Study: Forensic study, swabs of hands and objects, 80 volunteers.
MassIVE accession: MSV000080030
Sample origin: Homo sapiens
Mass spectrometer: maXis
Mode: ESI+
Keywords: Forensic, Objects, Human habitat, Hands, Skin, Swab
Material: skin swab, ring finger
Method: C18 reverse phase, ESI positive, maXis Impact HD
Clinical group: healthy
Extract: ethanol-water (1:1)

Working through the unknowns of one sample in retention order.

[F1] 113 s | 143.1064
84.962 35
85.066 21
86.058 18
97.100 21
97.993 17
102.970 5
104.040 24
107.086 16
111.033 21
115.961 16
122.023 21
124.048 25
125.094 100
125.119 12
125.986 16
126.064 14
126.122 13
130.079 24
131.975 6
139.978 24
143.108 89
The ion is C8H15O2+.

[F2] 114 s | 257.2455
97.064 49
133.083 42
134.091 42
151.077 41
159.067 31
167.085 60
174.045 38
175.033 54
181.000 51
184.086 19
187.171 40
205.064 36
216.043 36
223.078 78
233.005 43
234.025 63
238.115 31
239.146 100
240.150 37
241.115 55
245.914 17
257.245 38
Tentative composition C16H33O2+. A better scan would help confirm this. Some main peaks are unassigned, so the spectrum may be mixed.

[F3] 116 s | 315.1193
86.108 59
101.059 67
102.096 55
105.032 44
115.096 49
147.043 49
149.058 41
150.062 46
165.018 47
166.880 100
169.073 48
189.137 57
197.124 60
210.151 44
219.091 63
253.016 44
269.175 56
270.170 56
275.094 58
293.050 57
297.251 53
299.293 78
Tentative composition C18H19O5+. A better scan would help confirm this. Some main peaks are unassigned, so the spectrum may be mixed.

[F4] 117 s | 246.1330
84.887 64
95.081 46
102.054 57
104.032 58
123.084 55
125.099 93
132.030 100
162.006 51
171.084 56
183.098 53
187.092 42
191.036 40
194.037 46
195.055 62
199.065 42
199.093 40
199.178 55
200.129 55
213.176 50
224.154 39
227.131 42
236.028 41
Tentative composition C11H20NO5+. Some main peaks are unassigned, so the spectrum may be mixed.

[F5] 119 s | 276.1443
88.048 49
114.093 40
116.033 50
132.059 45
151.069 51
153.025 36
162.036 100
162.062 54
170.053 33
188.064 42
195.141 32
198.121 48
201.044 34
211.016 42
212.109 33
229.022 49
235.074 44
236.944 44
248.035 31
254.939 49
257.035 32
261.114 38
Neutral losses: C6H10O5 to 114.093. Small ions: 116.033 C4H6NO3+.

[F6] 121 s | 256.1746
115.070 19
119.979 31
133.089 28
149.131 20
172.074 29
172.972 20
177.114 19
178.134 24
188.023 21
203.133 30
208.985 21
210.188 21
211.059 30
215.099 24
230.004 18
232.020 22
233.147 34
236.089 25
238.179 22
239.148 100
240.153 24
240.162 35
Tentative composition C10H26NO6+. A better scan would help confirm this. Some main peaks are unassigned, so the spectrum may be mixed.

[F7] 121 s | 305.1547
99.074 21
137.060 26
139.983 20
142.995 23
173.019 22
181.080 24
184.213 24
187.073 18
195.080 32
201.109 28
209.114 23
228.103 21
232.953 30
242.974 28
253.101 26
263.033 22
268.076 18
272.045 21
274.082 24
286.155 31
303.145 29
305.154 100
Tentative composition C12H26NaO7+. This ion alone may not settle the call. Some main peaks are unassigned, so the spectrum may be mixed.

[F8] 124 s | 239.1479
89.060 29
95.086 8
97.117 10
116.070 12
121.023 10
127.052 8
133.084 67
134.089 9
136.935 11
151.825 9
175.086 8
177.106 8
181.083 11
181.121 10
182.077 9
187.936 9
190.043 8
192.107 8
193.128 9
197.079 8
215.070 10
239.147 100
The ion is C10H23O6+. A better scan would help confirm this.
